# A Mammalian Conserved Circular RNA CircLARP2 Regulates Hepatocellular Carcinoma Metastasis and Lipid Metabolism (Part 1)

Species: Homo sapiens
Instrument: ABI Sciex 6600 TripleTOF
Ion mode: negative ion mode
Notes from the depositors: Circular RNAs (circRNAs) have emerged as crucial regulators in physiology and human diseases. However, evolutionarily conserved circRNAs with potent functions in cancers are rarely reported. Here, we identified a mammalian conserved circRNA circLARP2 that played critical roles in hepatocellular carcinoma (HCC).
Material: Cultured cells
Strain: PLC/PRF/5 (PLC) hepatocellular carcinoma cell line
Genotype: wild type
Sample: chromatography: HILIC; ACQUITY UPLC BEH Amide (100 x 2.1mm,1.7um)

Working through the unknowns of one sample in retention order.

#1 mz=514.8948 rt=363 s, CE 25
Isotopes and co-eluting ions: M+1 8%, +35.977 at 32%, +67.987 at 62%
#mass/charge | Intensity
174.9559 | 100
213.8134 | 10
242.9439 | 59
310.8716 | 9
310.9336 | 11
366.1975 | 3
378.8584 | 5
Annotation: Reads as inorganic or metal-containing ion.

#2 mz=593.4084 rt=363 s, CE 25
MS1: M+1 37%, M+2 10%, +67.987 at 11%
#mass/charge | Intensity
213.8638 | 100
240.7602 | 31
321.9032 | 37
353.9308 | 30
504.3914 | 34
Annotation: Best ion formula, uncertain: C34H57O8-. Much of the strong signal is not assigned to this ion.

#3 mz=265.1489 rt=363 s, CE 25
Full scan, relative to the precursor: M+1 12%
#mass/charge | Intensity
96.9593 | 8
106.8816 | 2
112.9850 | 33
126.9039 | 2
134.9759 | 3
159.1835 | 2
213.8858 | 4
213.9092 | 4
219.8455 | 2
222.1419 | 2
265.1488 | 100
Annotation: Best ion formula, uncertain: C12H25O4S-.

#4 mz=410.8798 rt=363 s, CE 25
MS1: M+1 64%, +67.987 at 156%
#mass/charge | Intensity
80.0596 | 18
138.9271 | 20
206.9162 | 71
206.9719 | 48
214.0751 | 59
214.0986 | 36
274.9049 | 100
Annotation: Reads as inorganic or metal-containing ion.

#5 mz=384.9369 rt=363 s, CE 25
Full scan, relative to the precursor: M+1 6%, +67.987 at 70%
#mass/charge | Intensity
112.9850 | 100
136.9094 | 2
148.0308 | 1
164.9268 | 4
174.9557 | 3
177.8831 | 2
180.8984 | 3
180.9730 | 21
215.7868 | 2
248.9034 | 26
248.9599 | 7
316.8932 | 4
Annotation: Reads as inorganic or metal-containing ion.

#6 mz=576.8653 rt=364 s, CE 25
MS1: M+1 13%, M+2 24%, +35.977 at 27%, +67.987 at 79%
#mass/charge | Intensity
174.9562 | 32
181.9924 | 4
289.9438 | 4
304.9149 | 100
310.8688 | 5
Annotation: Reads as inorganic or metal-containing ion. A better scan would help confirm this.

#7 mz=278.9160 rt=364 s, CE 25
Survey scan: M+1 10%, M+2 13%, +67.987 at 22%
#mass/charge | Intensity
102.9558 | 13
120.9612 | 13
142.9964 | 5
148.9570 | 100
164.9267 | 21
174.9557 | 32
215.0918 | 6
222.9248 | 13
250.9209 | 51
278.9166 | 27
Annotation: Reads as inorganic or metal-containing ion.

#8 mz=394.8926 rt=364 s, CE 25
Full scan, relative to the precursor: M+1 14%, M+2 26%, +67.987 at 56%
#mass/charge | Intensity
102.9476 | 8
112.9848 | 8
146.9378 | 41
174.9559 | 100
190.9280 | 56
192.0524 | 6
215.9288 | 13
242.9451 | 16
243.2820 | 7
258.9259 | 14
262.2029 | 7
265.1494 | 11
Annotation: Reads as inorganic or metal-containing ion.
